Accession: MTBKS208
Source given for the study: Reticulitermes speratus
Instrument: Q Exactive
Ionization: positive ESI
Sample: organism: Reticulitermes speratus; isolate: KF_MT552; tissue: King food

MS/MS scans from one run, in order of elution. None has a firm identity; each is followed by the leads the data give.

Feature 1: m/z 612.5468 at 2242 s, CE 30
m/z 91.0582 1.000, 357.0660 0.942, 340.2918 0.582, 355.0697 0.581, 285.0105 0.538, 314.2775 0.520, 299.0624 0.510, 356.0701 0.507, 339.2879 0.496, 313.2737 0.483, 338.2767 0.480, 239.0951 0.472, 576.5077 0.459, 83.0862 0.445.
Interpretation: Unknown. The spectrum may be mixed.

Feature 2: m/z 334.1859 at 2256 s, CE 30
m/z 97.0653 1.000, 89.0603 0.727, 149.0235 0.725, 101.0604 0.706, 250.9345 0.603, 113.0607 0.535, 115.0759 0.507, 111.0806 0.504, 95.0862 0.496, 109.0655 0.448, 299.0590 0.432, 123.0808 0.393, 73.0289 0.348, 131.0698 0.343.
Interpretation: Ion formula probably C15H28NO7+. The call may need more than this one scan.
Fragment ions: 149.0235 C8H5O3+; 131.0698 C6H11O3+; 123.0808 C8H11O+; 115.0759 C6H11O2+; 113.0607 C6H9O2+; 111.0806 C7H11O+; 109.0655 C7H9O+; 101.0604 C5H9O2+; 97.0653 C6H9O+; 95.0862 C7H11+; 89.0603 C4H9O2+; 73.0289 C3H5O2+

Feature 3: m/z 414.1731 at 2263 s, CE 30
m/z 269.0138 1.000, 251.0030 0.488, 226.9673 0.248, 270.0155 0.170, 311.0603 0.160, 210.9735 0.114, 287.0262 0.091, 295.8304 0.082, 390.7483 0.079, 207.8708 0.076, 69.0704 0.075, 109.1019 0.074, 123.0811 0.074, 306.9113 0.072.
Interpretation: No confident match or formula.

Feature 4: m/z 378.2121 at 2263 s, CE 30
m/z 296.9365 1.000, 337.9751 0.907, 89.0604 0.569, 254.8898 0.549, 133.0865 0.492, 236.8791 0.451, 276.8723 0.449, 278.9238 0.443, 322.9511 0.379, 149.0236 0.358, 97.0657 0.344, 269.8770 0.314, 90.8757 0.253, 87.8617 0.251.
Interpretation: Not annotated.

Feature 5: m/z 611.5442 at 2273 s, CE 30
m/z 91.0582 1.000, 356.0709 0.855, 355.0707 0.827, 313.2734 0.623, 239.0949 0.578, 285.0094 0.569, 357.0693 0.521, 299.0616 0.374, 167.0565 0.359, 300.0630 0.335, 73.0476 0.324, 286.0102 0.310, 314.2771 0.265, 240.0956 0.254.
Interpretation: Unknown. The spectrum may be mixed.

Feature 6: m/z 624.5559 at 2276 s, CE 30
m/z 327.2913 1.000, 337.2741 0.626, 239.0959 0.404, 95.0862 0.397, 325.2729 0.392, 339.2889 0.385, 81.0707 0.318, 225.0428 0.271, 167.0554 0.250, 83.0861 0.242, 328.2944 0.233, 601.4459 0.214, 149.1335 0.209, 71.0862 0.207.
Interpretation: C38H74NO5+; most likely C38H70O5 as [M+NH4]+. No structure assigned. Likely class: Glycerolipids.
Fragment ions: 337.2741 C21H37O3+; 327.2913 C20H39O3+; 149.1335 C11H17+; 95.0862 C7H11+; 83.0861 C6H11+; 81.0707 C6H9+; 71.0862 C5H11+

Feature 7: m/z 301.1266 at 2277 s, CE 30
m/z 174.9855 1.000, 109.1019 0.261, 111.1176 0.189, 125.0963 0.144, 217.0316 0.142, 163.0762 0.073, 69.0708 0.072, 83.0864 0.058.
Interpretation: Ranked ion formulas (unconfirmed): C18H21O2S+, score 0.16; C12H22NaO7+, score 0.10.

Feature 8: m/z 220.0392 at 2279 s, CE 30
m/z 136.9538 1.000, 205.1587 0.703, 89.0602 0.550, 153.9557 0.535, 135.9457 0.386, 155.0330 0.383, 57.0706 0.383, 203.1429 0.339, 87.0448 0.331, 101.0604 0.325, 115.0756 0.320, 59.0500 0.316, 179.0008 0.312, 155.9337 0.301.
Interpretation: No annotation.

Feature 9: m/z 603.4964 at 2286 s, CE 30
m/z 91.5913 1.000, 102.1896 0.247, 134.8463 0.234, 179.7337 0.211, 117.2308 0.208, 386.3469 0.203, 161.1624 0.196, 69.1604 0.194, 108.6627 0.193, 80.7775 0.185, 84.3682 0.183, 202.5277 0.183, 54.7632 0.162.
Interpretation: Composition C36H68NaO5+; not identified further. This ion alone may not settle the call. Some main peaks are unassigned, so the spectrum may be mixed.

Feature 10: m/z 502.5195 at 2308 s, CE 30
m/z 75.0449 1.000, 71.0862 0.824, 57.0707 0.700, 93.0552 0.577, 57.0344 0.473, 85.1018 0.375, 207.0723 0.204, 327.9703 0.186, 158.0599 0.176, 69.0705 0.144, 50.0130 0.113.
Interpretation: Tentatively the lipid MG O-28:0 (C31H64O3, [M+NH4]+).
Fragment ions: 93.0552 C3H9O3+; 85.1018 C6H13+; 75.0449 C3H7O2+; 71.0862 C5H11+; 69.0705 C5H9+; 57.0707 C4H9+; 57.0344 C3H5O+

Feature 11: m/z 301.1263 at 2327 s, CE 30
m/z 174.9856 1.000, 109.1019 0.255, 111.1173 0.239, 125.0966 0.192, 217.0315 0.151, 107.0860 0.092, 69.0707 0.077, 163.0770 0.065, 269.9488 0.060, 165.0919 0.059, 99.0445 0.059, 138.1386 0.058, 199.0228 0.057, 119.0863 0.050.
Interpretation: Ranked ion formulas (unconfirmed): C18H21O2S+, score 0.14; C12H22NaO7+, score 0.08.

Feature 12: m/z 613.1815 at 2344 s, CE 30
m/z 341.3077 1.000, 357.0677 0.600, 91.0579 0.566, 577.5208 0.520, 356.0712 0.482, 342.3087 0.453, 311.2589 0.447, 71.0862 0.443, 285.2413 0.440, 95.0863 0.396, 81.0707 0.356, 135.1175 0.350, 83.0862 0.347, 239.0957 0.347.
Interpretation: Unassigned. The spectrum may be mixed.

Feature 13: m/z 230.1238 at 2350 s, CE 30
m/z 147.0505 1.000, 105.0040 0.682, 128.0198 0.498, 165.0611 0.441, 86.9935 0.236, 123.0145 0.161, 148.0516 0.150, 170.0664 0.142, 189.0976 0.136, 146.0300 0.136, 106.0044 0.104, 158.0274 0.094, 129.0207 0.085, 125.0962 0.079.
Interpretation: Not annotated.

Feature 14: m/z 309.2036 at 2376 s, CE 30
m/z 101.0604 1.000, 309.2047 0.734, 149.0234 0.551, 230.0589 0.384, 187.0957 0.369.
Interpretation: Composition C16H30NaO4+; not identified further. This ion alone may not settle the call.

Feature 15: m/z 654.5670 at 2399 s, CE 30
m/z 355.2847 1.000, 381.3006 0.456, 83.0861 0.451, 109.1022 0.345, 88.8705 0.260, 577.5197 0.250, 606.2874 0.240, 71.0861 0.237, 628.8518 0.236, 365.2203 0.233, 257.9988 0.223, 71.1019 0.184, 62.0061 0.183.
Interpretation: Ion formula probably C39H76NO6+.
Fragment ions: 577.5197 C37H69O4+ (C2H7NO2 lost); 381.3006 C23H41O4+; 355.2847 C21H39O4+; 109.1022 C8H13+; 83.0861 C6H11+; 71.0861 C5H11+

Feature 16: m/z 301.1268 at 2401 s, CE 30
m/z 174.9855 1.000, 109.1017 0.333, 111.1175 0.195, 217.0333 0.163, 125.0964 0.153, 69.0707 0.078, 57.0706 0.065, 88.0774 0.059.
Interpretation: No confident match or formula.

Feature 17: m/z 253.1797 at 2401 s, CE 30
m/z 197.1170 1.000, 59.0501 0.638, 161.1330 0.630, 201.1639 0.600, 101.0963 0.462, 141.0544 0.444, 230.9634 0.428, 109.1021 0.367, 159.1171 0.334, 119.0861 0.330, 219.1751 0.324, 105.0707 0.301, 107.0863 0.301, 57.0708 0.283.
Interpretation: C15H25O3+; most likely C15H24O3 as [M+H]+. No structure assigned.
Fragment ions: 197.1170 C11H17O3+ (C4H8 lost); 161.1330 C12H17+ (C3H8O3 lost); 159.1171 C12H15+ (C3H10O3 lost); 141.0544 C7H9O3+; 119.0861 C9H11+; 109.1021 C8H13+; 107.0863 C8H11+; 105.0707 C8H9+; 101.0963 C6H13O+; 59.0501 C3H7O+; 57.0708 C4H9+

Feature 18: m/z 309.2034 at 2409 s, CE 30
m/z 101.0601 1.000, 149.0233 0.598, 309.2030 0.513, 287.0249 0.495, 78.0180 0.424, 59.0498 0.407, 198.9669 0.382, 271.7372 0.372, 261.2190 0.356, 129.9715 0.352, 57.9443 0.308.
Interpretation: Composition C16H30NaO4+; not identified further. This ion alone may not settle the call.

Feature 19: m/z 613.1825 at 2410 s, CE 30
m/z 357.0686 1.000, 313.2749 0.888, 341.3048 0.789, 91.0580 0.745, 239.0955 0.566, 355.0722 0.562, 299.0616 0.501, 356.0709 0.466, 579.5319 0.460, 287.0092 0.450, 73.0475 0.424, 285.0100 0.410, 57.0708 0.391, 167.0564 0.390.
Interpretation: Unknown.

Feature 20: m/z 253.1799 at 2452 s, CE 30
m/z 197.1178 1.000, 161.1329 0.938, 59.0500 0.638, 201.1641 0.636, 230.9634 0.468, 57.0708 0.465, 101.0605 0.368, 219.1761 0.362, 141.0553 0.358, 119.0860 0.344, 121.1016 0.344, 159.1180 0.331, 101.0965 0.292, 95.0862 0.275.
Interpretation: C15H25O3+; most likely C15H24O3 as [M+H]+. No structure assigned.
Fragment ions: 197.1178 C11H17O3+ (C4H8 lost); 161.1329 C12H17+ (C3H8O3 lost); 159.1180 C12H15+ (C3H10O3 lost); 141.0553 C7H9O3+; 121.1016 C9H13+; 119.0860 C9H11+; 101.0965 C6H13O+; 101.0605 C5H9O2+; 95.0862 C7H11+; 59.0500 C3H7O+; 57.0708 C4H9+

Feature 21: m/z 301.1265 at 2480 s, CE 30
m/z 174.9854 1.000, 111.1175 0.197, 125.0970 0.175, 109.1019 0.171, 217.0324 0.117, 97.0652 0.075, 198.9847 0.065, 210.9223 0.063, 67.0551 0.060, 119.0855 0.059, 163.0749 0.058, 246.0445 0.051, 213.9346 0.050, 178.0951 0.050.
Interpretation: Ranked ion formulas (unconfirmed): C18H21O2S+, score 0.13.

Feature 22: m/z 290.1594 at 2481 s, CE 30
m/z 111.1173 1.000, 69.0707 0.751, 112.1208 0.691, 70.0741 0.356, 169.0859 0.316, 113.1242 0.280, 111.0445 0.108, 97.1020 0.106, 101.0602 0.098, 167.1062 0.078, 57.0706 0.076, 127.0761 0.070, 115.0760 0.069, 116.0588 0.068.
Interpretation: Ion formula probably C13H24NO6+.
Fragment ions: 169.0859 C9H13O3+; 167.1062 C10H15O2+; 127.0761 C7H11O2+; 115.0760 C6H11O2+; 111.1173 C8H15+; 111.0445 C6H7O2+; 101.0602 C5H9O2+; 97.1020 C7H13+; 69.0707 C5H9+; 57.0706 C4H9+

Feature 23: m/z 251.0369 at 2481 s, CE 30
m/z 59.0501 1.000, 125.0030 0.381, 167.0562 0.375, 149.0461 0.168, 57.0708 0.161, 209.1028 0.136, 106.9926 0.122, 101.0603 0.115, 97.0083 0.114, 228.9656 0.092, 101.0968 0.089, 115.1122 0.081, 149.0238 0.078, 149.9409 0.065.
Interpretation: Unknown. The spectrum may be mixed.

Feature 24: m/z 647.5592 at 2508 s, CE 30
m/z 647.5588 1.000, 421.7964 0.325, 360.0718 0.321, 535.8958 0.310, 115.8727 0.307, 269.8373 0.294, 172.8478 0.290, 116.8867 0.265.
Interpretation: Composition C39H76NaO5+; not identified further. This ion alone may not settle the call. Some main peaks are unassigned, so the spectrum may be mixed.

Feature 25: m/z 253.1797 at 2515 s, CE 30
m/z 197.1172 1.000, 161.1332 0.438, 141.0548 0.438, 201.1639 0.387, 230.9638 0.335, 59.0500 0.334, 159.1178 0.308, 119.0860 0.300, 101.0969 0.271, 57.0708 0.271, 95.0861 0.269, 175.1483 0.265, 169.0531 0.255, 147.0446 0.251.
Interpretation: C15H25O3+; most likely C15H24O3 as [M+H]+. No structure assigned.
Fragment ions: 197.1172 C11H17O3+ (C4H8 lost); 175.1483 C13H19+ (C2H6O3 lost); 161.1332 C12H17+ (C3H8O3 lost); 159.1178 C12H15+ (C3H10O3 lost); 141.0548 C7H9O3+; 119.0860 C9H11+; 101.0969 C6H13O+; 95.0861 C7H11+; 59.0500 C3H7O+; 57.0708 C4H9+

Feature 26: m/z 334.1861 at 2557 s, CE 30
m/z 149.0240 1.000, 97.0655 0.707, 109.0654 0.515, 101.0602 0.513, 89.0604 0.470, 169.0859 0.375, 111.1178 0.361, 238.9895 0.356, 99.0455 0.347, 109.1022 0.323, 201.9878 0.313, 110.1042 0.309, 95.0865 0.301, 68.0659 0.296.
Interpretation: Ion formula probably C15H28NO7+. The call may need more than this one scan.
Fragment ions: 169.0859 C9H13O3+; 149.0240 C8H5O3+; 111.1178 C8H15+; 109.1022 C8H13+; 109.0654 C7H9O+; 101.0602 C5H9O2+; 97.0655 C6H9O+; 95.0865 C7H11+; 89.0604 C4H9O2+

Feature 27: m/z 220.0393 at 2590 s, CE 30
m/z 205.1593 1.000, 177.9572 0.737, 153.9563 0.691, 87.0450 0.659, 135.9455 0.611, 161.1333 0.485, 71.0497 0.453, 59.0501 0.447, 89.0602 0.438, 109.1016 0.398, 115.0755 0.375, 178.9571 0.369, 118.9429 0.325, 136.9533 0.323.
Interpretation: Probably not a sample metabolite as such: iron adduct ion, FeC7H16O4+.

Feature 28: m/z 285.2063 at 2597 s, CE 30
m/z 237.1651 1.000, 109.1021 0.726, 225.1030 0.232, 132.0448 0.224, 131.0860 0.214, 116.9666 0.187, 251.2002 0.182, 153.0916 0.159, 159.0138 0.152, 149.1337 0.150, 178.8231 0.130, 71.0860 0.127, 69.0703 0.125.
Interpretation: No confident match or formula. The spectrum may be mixed.

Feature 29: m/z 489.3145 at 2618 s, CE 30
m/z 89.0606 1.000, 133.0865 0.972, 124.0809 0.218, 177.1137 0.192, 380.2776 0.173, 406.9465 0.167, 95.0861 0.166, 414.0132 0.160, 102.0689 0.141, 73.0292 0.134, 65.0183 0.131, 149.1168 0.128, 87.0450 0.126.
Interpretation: Not annotated.
